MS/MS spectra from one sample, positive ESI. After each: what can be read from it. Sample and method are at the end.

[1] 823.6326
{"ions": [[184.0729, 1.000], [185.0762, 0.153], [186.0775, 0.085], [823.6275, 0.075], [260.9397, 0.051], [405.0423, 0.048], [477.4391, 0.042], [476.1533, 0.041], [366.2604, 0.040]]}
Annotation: Best ion formula, uncertain: C47H88N2O7P+.
Assigned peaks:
184.0729 C5H15NO4P+
477.4391 C30H57N2O2+
823.6275 precursor

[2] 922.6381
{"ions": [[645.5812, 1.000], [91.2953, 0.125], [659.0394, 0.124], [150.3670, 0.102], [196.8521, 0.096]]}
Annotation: Likely formula C48H89O13P ([M+NH4]+, ion C48H93NO13P+).
Assigned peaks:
645.5812 C42H77O4+

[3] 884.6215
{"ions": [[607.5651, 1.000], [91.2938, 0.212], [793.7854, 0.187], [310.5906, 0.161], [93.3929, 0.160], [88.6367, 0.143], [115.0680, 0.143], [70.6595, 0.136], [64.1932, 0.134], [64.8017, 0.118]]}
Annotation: Likely formula C45H87O13P ([M+NH4]+, ion C45H91NO13P+). Much of the strong signal is not assigned to this ion.

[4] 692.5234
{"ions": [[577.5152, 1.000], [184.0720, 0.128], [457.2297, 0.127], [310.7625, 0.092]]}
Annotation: Best ion formula, uncertain: C37H75NO8P+. Likely class: Glycerophospholipids.
Assigned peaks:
184.0720 C5H15NO4P+

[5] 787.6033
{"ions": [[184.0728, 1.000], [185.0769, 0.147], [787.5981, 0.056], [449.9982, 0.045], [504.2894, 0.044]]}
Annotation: Composition C44H85NO8P+; not identified further. What was isolated is the M+1 isotope of that ion.

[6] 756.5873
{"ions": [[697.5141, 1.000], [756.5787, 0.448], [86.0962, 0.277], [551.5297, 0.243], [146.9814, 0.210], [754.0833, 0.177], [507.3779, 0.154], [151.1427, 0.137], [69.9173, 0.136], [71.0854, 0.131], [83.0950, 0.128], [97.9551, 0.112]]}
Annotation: Likely formula C41H84NO7P ([M+Na]+, ion C41H84NNaO7P+).
Assigned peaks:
71.0854 C5H11+
86.0962 C5H12N+
146.9814 C2H5NaO4P+
507.3779 C27H56O6P+
697.5141 C38H75NaO7P+ (loss of C3H9N)
756.5787 precursor

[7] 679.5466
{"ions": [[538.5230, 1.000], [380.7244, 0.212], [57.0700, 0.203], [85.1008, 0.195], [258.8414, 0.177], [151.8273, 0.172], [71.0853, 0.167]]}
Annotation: Composition C37H77NO7P+; not identified further. What was isolated is the M+1 isotope of that ion.

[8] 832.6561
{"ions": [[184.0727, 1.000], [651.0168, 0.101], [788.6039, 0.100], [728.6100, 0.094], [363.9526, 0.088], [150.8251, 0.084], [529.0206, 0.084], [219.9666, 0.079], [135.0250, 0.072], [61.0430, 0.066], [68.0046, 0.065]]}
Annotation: A weak lead: PC O-42:5, C50H92NO7P, [M+H-H2O]+.
Assigned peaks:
184.0727 C5H15NO4P+
728.6100 C46H83NO3P+

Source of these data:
Organism or sample type: Homo sapiens
Acquired on: Thermo Q Exactive Orbitrap
Run details: strain: CWR22res; material: prostate cancer cells; genotype: THEM6 overexpression; extract: butanol-methanol 1:1; condition: CWR22res_T6_OE; chromatography: Reversed phase; Acquity CSH C18 (100 x 2.1mm, 1.7um)
Dataset: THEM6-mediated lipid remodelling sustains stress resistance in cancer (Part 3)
